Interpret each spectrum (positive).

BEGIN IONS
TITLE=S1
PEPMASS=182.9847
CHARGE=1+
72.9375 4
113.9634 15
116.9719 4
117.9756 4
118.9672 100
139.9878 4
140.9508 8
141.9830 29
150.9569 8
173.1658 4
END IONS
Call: Reads as inorganic or metal-containing ion. (p = 0.80). tR 6.5 min.

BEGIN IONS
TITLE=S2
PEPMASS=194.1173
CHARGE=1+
58.0655 19 C3H8N+ loss of C8H8O2
70.9419 2
71.9520 12
107.0489 2
111.9682 6
112.9661 2
112.9782 2
129.9788 2
130.9662 4
130.9889 5
135.0439 73 C8H7O2+ loss of C3H9N
136.0475 2
148.9772 7
194.1173 100 C11H16NO2+ precursor
END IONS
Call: C11H16NO2+; most likely C11H16NO2 as [M]+. No structure assigned. (p = 0.80). tR 6.7 min.
Candidates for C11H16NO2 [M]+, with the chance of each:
- (4-carboxyphenyl)methyl-trimethylazanium, C[N+](C)(C)Cc1ccc(C(=O)O)cc1, p=0.48
- (3-carboxyphenyl)methyl-trimethylazanium, C[N+](C)(C)Cc1cccc(C(=O)O)c1, p=0.03
- not listed, p=0.49

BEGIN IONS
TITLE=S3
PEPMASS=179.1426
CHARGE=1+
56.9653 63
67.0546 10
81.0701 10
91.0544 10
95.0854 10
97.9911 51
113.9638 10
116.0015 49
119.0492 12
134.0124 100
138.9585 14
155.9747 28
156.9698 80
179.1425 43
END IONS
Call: Ion formula probably C12H19O+. Much of the strong signal is not assigned to this ion. tR 6.5 min.

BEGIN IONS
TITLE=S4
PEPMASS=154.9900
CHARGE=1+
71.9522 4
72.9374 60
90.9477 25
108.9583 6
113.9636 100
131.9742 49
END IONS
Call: Reads as inorganic or metal-containing ion. (p = 0.80). tR 6.7 min.

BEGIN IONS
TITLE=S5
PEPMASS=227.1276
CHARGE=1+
55.0548 8 C4H7+ loss of C8H12O4
57.0703 8 C4H9+ loss of C8H10O4
67.0546 11 C5H7+ loss of C7H12O4
81.0698 7 C6H9+ loss of C6H10O4
83.0853 5 C6H11+ loss of C6H8O4
90.9766 55
97.1011 47 C7H13+ loss of C5H6O4
107.0855 21 C8H11+ loss of C4H8O4
114.1221 5
125.0960 48 C8H13O+ loss of C4H6O3
135.0803 7 C9H11O+ loss of C3H8O3
171.1018 7 C9H15O3+ loss of C3H4O
189.1115 37 C9H17O4+ loss of C3H2
227.1272 100 C12H19O4+ precursor
END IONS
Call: Composition C12H19O4+; not identified further. (p = 0.99). tR 6.8 min.

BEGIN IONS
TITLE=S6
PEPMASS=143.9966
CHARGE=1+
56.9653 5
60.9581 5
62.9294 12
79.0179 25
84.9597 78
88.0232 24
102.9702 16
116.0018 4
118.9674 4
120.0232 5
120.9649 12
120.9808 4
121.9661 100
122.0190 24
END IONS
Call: Reads as inorganic or metal-containing ion. This scan alone may not settle the call. (p = 0.78). tR 6.5 min.

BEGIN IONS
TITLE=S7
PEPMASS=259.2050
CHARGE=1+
58.0656 15
81.0701 10 C6H9+ loss of C12H18O
93.0701 10 C7H9+ loss of C11H18O
105.0701 14 C8H9+ loss of C10H18O
127.0921 7
133.1011 7 C10H13+ loss of C8H14O
151.1686 8
161.1326 10 C12H17+ loss of C6H10O
171.1161 9 C13H15+ loss of C5H12O
185.1326 9 C14H17+ loss of C4H10O
189.1276 7 C13H17O+ loss of C5H10
230.0380 7
241.1942 8 C18H25+ loss of H2O
259.2056 100 C18H27O+ precursor
END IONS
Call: Ion formula probably C18H27O+. (p = 0.89). tR 6.6 min.
Candidates, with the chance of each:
- CC12C=CCC1C1CCC3=C(CCC(O)C3)C1CC2 as [M+H]+, p=0.13
- CC12CCC3C4CCCC=C4CCC3C1CCC2=O as [M+H]+, p=0.10
- Bolandiol, CC12CCC3C4CCC(O)C=C4CCC3C1CCC2O as [M+H-H2O]+, p=0.08
- CC12C=CCC1C1CCC3=CC(O)CCC3C1CC2 as [M+H]+, p=0.07
- not listed, p=0.62

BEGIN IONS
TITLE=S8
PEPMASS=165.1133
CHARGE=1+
72.9372 8
83.0604 34 C4H7N2+ loss of C4H6N2
83.9298 9
95.0855 7
107.0603 45 C6H7N2+ loss of C2H6N2
113.9633 11
115.9641 34
116.9717 12
119.9510 7
124.0871 67 C6H10N3+ loss of C2H3N
131.9744 6
142.9669 100
148.0865 60 C8H10N3+ loss of NH3
165.1136 74 C8H13N4+ precursor
END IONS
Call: Ion formula probably C8H13N4+. (p = 0.80). tR 6.8 min.

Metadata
Sample origin: Homo sapiens
Mass spectrometer: Q Exactive
Preparation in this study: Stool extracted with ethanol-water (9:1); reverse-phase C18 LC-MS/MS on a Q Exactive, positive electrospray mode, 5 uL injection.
Run details: method: C18 reverse phase, positive mode, Q Exactive; time: visit 1; treatment: sleep restriction/sleep loss; material: stool; extract: ethanol-water (9:1)
Title: ONR Primary - Stool
